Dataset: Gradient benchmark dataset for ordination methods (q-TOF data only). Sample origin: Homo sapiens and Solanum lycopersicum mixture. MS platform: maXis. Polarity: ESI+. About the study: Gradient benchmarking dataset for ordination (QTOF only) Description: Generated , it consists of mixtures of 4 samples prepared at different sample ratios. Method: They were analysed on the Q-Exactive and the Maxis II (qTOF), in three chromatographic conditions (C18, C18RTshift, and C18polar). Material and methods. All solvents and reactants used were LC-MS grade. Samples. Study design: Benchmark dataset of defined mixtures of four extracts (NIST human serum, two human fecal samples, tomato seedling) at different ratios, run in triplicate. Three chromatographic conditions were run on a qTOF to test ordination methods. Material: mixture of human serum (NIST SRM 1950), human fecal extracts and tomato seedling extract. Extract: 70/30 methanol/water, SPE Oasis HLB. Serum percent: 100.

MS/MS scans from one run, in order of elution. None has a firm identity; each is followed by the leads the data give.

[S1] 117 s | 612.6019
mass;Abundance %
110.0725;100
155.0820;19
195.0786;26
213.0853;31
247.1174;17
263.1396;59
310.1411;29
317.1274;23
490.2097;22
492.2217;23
Fragments with one fitting formula: 155.0820 C7H11N2O2+.

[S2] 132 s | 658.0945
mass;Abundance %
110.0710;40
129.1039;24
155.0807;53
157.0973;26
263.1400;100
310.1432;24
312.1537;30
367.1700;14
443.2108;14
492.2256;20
Fragments with one fitting formula: 157.0973 C7H13N2O2+, 110.0710 C5H8N3+. Commonly read as 110.0710 (histidine immonium), though other structures fit.

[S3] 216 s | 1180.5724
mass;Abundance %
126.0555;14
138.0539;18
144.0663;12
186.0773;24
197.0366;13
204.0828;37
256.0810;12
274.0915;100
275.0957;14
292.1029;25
Fragments with one fitting formula: 144.0663 C6H10NO3+, 126.0555 C6H8NO2+.

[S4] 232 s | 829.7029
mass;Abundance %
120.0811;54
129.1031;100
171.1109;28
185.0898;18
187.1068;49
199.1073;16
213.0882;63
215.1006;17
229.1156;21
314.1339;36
Fragments with one fitting formula: 129.1031 C6H13N2O+, 120.0811 C8H10N+. Commonly read as 120.0811 (phenylalanine immonium), though other structures fit.

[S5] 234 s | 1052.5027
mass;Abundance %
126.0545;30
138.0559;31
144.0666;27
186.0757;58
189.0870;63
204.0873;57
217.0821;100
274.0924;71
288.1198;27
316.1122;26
Fragments with one fitting formula: 138.0559 C7H8NO2+.

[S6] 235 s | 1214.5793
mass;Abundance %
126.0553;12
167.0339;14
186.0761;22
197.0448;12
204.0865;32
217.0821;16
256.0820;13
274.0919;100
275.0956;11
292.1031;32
Fragments with one fitting formula: 126.0553 C6H8NO2+.

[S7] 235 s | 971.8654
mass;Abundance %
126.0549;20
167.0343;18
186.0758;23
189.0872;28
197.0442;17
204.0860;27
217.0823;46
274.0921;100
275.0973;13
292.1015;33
No confident match or formula.

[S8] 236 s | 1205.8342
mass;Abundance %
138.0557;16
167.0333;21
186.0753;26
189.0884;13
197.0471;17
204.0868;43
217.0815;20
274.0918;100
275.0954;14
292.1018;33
Fragments with one fitting formula: 138.0557 C7H8NO2+.

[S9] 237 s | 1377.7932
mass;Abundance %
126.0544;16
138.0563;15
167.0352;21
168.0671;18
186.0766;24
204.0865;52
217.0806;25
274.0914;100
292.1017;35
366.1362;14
Best ion formula, uncertain: C68H117N2O26+.
Peaks:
126.0544: C6H8NO2+
167.0352: C8H7O4+
186.0766: C8H12NO4+
204.0865: C8H14NO5+
274.0914: C11H16NO7+
366.1362: C24H18N2O2+•

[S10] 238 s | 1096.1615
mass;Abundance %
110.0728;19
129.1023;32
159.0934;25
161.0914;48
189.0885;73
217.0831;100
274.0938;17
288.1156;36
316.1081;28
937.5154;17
Fragments with one fitting formula: 129.1023 C6H13N2O+.

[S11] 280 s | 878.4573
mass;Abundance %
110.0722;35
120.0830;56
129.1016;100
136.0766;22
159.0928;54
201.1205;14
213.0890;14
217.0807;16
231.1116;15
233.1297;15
Fragments with one fitting formula: 136.0766 C8H10NO+. Commonly read as 136.0766 (tyrosine immonium), though other structures fit.

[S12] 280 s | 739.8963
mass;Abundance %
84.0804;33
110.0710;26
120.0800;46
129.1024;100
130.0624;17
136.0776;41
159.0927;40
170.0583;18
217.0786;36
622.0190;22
Fragments with one fitting formula: 129.1024 C6H13N2O+, 110.0710 C5H8N3+, 84.0804 C5H10N+. Commonly read as 110.0710 (histidine immonium), 84.0804 (lysine or pipecolate immonium), though other structures fit.

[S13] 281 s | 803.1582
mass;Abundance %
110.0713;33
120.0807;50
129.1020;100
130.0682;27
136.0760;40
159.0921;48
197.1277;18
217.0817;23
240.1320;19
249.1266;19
Fragments with one fitting formula: 159.0921 C10H11N2+, 136.0760 C8H10NO+, 120.0807 C8H10N+, 110.0713 C5H8N3+. Commonly read as 159.0921 (tryptophan immonium), 136.0760 (tyrosine immonium), 120.0807 (phenylalanine immonium), though other structures fit.

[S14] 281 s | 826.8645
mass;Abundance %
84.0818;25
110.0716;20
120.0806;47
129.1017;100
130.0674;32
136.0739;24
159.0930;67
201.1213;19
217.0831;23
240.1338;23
Fragments with one fitting formula: 120.0806 C8H10N+, 110.0716 C5H8N3+. Commonly read as 120.0806 (phenylalanine immonium), 110.0716 (histidine immonium), though other structures fit.

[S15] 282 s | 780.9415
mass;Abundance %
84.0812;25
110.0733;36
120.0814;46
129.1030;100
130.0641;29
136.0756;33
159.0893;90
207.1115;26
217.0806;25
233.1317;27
Fragments with one fitting formula: 129.1030 C6H13N2O+, 120.0814 C8H10N+, 84.0812 C5H10N+. Commonly read as 120.0814 (phenylalanine immonium), 84.0812 (lysine or pipecolate immonium), though other structures fit.

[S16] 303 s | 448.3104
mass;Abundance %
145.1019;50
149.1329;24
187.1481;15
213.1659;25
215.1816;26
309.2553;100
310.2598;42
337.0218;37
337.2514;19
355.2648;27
Fragments with one fitting formula: 149.1329 C11H17+, 145.1019 C11H13+.

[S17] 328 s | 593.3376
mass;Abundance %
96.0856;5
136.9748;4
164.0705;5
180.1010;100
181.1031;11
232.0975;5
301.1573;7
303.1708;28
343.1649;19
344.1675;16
[M+H]+ of C33H44N4O6; best candidate, uncertain: Urobilinogen, CCC1=C(C)C(Cc2[nH]c(Cc3[nH]c(CC4NC(=O)C(C)=C4CC)c(C)c3CCC(=O)O)c(CCC(=O)O)c2C)NC1=O. Class: Tetrapyrroles and derivatives.
Peaks:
164.0705: C9H10NO2+
180.1010: C8H12N4O+•
232.0975: C13H14NO3+
303.1708: C17H23N2O3+
343.1649: C19H23N2O4+
Candidates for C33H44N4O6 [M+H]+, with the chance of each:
Urobilinogen, CCC1=C(C)C(Cc2[nH]c(Cc3[nH]c(CC4NC(=O)C(C)=C4CC)c(C)c3CCC(=O)O)c(CCC(=O)O)c2C)NC1=O 67%
CCC1=C(C)C(Cc2[nH]c(Cc3[nH]c(CC4NC(=O)C(CC)=C4C)c(C)c3CCC(=O)O)c(CCC(=O)O)c2C)NC1=O 6%
not listed 27%

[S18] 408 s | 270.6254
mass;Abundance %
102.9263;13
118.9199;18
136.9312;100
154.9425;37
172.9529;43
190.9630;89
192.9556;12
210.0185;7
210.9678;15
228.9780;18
Likely inorganic or metal-containing ion.

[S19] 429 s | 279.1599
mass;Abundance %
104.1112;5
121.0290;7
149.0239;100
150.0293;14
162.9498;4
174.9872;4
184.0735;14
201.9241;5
Ion C16H23O4+, likely [M+H]+ of C16H22O4; structure open. Class: Benzene and substituted derivatives.
Peaks:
121.0290: C7H5O2+ (C9H18O2 lost)
149.0239: C8H5O3+ (C8H18O lost)
184.0735: C9H12O4+•
Candidates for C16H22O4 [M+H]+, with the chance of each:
Dibutyl phthalate, CCCCOC(=O)c1ccccc1C(=O)OCCCC 34%
Diisobutyl phthalate, CC(C)COC(=O)c1ccccc1C(=O)OCC(C)C 9%
Octyl hydrogen phthalate, CCCCCCCCOC(=O)c1ccccc1C(=O)O 3%
not listed 54%

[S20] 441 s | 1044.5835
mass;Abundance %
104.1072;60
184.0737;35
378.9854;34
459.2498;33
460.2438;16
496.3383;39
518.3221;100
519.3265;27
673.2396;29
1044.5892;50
Fragments with one fitting formula: 104.1072 C5H14NO+. Commonly read as 104.1072 (choline), though other structures fit.

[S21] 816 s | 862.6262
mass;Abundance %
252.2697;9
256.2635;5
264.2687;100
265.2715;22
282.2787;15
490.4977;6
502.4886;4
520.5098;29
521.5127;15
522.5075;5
Best ion formula, uncertain: C46H88NO13+. This spectrum alone may not be enough to confirm it.
Peaks:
252.2697: C17H34N+
256.2635: C16H34NO+
264.2687: C18H34N+
282.2787: C18H36NO+
490.4977: C33H64NO+
520.5098: C34H66NO2+
